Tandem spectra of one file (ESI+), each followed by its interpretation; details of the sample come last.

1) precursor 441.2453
123.045 14 (C7H7O2+) | 139.037 16 (C5H8NaO3+) | 153.017 11 | 153.128 5 (C10H17O+) | 245.065 8 (C10H13O7+) | 249.113 6 | 289.055 23 | 355.173 27 (C16H28NaO7+ loss of C5H10O) | 397.184 100 (C18H30NaO8+ loss of C3H8) | 398.187 16 | 439.227 9 | 441.240 16
Assignment: Ion C21H38NaO8+, likely [M+Na]+ of C21H38O8; structure open. Estimated probability 0.83. Elutes at 4.3 min.

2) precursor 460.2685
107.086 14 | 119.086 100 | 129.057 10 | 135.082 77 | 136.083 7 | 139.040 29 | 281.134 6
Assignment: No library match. Formula: undetermined. By mass alone: 119.086 C9H11+, 107.086 C8H11+. Elutes at 6.3 min.

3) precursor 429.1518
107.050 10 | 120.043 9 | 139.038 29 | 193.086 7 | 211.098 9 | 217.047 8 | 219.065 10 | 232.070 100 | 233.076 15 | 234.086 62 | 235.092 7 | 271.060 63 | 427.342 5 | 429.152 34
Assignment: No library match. Formula: undetermined. By mass alone: 107.050 C7H7O+. Elutes at 4.1 min.

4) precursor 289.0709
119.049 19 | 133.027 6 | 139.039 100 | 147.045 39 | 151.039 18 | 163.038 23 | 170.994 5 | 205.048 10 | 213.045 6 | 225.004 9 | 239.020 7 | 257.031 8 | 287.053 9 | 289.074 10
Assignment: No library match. Formula: undetermined. By mass alone: 139.039 C7H7O3+, 119.049 C8H7O+. Elutes at 4.2 min.

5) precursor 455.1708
139.039 100 (C7H7O3+) | 140.042 8 | 151.038 7 | 153.018 6 (C7H5O4+) | 163.040 8 (C9H7O3+) | 205.051 7 (C11H9O4+) | 289.071 34 (C15H13O6+) | 290.075 11
Assignment: Ion formula probably C25H27O8+. Estimated probability 0.76. Elutes at 4.4 min.

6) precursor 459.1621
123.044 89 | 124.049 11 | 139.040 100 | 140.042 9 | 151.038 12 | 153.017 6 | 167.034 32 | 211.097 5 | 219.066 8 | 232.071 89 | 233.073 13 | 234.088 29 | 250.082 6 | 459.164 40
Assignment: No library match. Formula: undetermined. By mass alone: 139.040 C7H7O3+, 123.044 C7H7O2+. Elutes at 4.1 min.

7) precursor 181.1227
79.055 19 (C6H7+) | 91.055 40 (C7H7+ loss of C4H10O2) | 93.071 54 | 95.087 20 (C7H11+ loss of C4H6O2) | 105.046 19 | 105.070 42 (C8H9+ loss of C3H8O2) | 107.086 100 (C8H11+ loss of C3H6O2) | 119.086 30 (C9H11+ loss of C2H6O2) | 121.065 28 (C8H9O+ loss of C3H8O) | 121.102 64 (C9H13+ loss of C2H4O2) | 135.117 84 (C10H15+ loss of CH2O2) | 145.101 34 (C11H13+ loss of 2 H2O) | 163.112 57 (C11H15O+ loss of H2O) | 181.123 48 (precursor)
Assignment: Likely Dihydroactinidiolide, CC1(C)CCCC2(C)OC(=O)C=C12 (C11H16O2, [M+H]+). Likely class: Benzofurans. Estimated probability 0.80. Elutes at 5.2 min.
Structure candidates for C11H16O2 [M+H]+, most likely first: Dihydroactinidiolide, CC1(C)CCCC2(C)OC(=O)C=C12: 0.80; not listed: 0.20

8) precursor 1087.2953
127.041 3 | 145.048 8 (C4H10NaO4+) | 147.044 23 (C9H7O2+) | 303.049 4 | 309.097 10 (C15H17O7+) | 310.102 5 | 449.111 4 (C12H26NaO16+) | 491.108 6 | 639.190 100 (C27H36NaO16+) | 640.194 23 | 641.195 9 | 655.156 4 | 1087.290 76 (precursor)
Assignment: Ion formula probably C48H56NaO27+. Another ion of the same compound would help confirm this. Estimated probability 0.69. Elutes at 4.5 min.

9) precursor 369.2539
136.064 6 | 186.092 9 (C12H12NO+) | 229.097 100 (C13H13N2O2+) | 230.101 11 | 271.145 36 (C16H19N2O2+ loss of C7H14) | 313.195 10 | 369.257 7 (precursor)
Assignment: Likely 1-tert-butyl-3-[4-phenoxy-2,6-di(propan-2-yl)phenyl]urea, CC(C)c1cc(Oc2ccccc2)cc(C(C)C)c1NC(=O)NC(C)(C)C (C23H32N2O2, [M+H]+). Likely class: Benzene and substituted derivatives. Estimated probability 0.75. Elutes at 7.7 min.
Structure candidates for C23H32N2O2 [M+H]+, most likely first: 1-tert-butyl-3-[4-phenoxy-2,6-di(propan-2-yl)phenyl]urea, CC(C)c1cc(Oc2ccccc2)cc(C(C)C)c1NC(=O)NC(C)(C)C: 0.75; not listed: 0.25

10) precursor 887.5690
531.234 6 | 532.242 3 | 549.255 6 | 550.259 5 (C35H36NO5+) | 559.239 6 | 591.261 100 (C35H35N4O5+) | 592.265 36 | 593.271 10 | 608.262 19 | 609.273 48 (C35H37N4O6+) | 610.273 18 | 869.553 14 | 870.560 6 | 887.569 43 (precursor)
Assignment: Ion formula probably C55H75N4O6+. This spectrum alone may not be enough to confirm it. Estimated probability 0.71. Elutes at 11.5 min.
Structure candidates for C55H74N4O6 [M+H]+, most likely first: Bacteriochlorophyll B, CC=C1c2cc3[nH]c4c(c3C)C(=O)C(C(=O)OC)c4c3nc(cc4[nH]c(cc(n2)C1C)c(C(C)=O)c4C)C(C)C3CCC(=O)OCC=C(C)CCCC(C)CCCC(C)CCCC(C)C: 0.12; C=Cc1c2[nH]c(c1C)C=C1NC(=C3c4[nH]c(c(C)c4C(=O)C3C(=O)OC)C=c3[nH]c(c(C=O)c3CC)=C2)C(CCC(=O)OCC=C(C)CCCC(C)CCCC(C)CCCC(C)C)C1C: 0.04; not listed: 0.84

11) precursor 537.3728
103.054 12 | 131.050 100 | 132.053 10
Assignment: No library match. Ranked ion formulas (unconfirmed): C38H49O2+ (score 0.70, explains 71%). Assuming C38H49O2+: fragments: 131.050 C9H7O+, 103.054 C8H7+. Elutes at 6.4 min.

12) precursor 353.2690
81.071 29 | 93.071 40 (C7H9+) | 95.086 49 (C7H11+) | 107.086 40 (C8H11+) | 109.102 28 (C8H13+) | 121.102 42 (C9H13+) | 131.086 30 (C10H11+) | 135.118 46 (C10H15+) | 145.101 25 (C11H13+) | 149.134 43 | 163.149 22 (C12H19+) | 173.132 21 (C13H17+) | 243.211 18 (C18H27+) | 261.221 100 (C18H29O+ loss of C3H8O3)
Assignment: Tentatively the lipid MG 18:3 (C21H36O4, [M+H]+). Estimated probability 0.57. Elutes at 6.9 min.

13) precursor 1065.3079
85.030 5 (C4H5O2+) | 127.039 9 (C6H7O3+) | 145.050 23 (C6H9O4+) | 147.044 100 (C9H7O2+) | 148.048 9 | 163.060 6 (C6H11O5+) | 165.056 5 (C9H9O3+) | 291.087 25 (C15H15O6+) | 303.050 37 (C15H11O7+) | 304.054 6 | 309.097 98 (C15H17O7+) | 310.100 17 | 449.108 39 (C21H21O11+) | 450.111 9
Assignment: Tentatively CC1OC(Oc2cc(O)c3c(=O)c(OC4OC(COC5OC(C)C(OC(=O)C=Cc6ccc(O)cc6)C(OC6OC(CO)C(O)C(O)C6O)C5O)C(O)C(O)C4O)c(-c4ccc(O)c(O)c4)oc3c2)C(O)C(O)C1O or a related isomer (C48H56O27, [M+H]+). Likely class: Flavonoids. Estimated probability 0.53. Elutes at 4.4 min.

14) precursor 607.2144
139.040 3 (C7H7O3+) | 153.022 2 | 395.109 5 | 410.134 58 (C21H23NaO7+•) | 411.135 10 | 428.148 2 | 607.213 100 (precursor)
Assignment: Ion C31H36NaO11+, likely [M+Na]+ of C31H36O11; structure open. Likely class: Furanoid lignans. Estimated probability 0.96. Elutes at 4.9 min.
Structure candidates for C31H36O11 [M+Na]+, most likely first: buddlenol B, COc1cc(C(O)C(CO)Oc2c(OC)cc(C3Oc4c(OC)cc(C=CCO)cc4C3CO)cc2OC)ccc1O: 0.25; Hedyotol C, COc1cc(C(O)C(CO)Oc2c(OC)cc(C3OCC4C(c5ccc(O)c(OC)c5)OCC34)cc2OC)ccc1O: 0.23; not listed: 0.52

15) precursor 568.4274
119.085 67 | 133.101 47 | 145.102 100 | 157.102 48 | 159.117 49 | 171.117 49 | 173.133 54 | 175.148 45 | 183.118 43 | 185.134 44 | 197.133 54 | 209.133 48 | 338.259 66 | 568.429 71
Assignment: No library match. Formula: undetermined. By mass alone: 173.133 C13H17+, 171.117 C13H15+, 159.117 C12H15+, 157.102 C12H13+, 145.102 C11H13+, 133.101 C10H13+, 119.085 C9H11+. Elutes at 9.7 min.

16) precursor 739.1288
359.077 45 (C18H15O8+) | 360.079 52 | 361.082 29 | 381.018 6 | 381.059 100 (C18H14NaO8+) | 382.061 20 | 383.060 4 (C14H16NaO11+) | 399.069 29 (C18H16NaO9+) | 400.069 7 | 644.023 5
Assignment: Ion C36H28NaO16+, likely [2M+Na]+ of C18H14O8; structure open. Another ion of the same compound would help confirm this. Estimated probability 0.90. Elutes at 5.9 min.

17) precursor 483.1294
139.039 100 (C7H7O3+) | 140.040 5 | 145.030 6 | 151.040 3 | 163.040 7 (C9H7O3+) | 177.055 16 (C10H9O3+) | 205.050 4 | 289.072 13 (C15H13O6+) | 318.074 5 | 408.991 4
Assignment: Tentatively Epigallocatechin-3-O-ferulate, COc1cc(C=CC(=O)OC2Cc3c(O)cc(O)cc3OC2c2cc(O)c(O)c(O)c2)ccc1O or a related isomer (C25H22O10, [M+H]+). Likely class: Flavonoids. Estimated probability 0.52. Elutes at 4.2 min.
Structure candidates for C25H22O10 [M+H]+, most likely first: Epigallocatechin-3-O-ferulate, COc1cc(C=CC(=O)OC2Cc3c(O)cc(O)cc3OC2c2cc(O)c(O)c(O)c2)ccc1O: 0.36; not listed: 0.64

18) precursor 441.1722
107.049 4 (C7H7O+) | 123.046 20 | 139.038 27 (C7H7O3+) | 153.022 6 | 193.119 5 | 245.067 9 (C10H13O7+) | 271.042 6 | 289.055 15 | 355.174 27 (C16H28NaO7+ loss of C3H2O3) | 356.175 5 | 397.185 100 (C18H30NaO8+ loss of CO2) | 398.189 18 | 439.231 18 | 441.174 97 (precursor)
Assignment: Ion C19H30NaO10+, likely [M+Na]+ of C19H30O10; structure open. Estimated probability 0.89. Elutes at 4.3 min.

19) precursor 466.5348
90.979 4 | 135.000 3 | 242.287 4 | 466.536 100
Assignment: Ion formula probably C32H68N+. Elutes at 12.3 min.

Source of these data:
Source given for the study: food fermentation metagenome
MS platform: maXis
Study design: Global FoodOmics study of food samples including chocolate, tea, egg, dairy and others from a plate of fermented or ethanol-extracted foods. Runs are different food items analysed by LC-MS/MS, plus solvent blanks and standards. The design is a survey of food types rather than a treatment comparison.
Preparation in this study: Standard ethanol extraction of foods; C18 reversed-phase UHPLC on Bruker maXis Impact QTOF, positive polarity data-dependent MS/MS.
Material: Oolong tea
Extract: ethanol
Method: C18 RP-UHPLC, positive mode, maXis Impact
Food item: bamboo mountain
Study: GFOP - Food - Plate6 chocolate tea egg
Accession: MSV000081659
